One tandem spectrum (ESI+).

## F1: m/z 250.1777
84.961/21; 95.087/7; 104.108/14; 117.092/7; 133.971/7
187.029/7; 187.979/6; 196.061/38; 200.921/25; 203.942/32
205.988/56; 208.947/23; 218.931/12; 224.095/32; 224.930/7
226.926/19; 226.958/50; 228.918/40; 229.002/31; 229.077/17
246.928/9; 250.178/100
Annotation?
Best ion formula, uncertain: C13H25NNaO2+. Another ion of the same compound would help confirm this. Much of the strong signal is not assigned to this ion. tR 229 s.

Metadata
Instrument: Q Exactive
Sample metadata: run type: blank
Project: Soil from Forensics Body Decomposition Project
Keywords: Corpse, Swab, Decomposition
Accession: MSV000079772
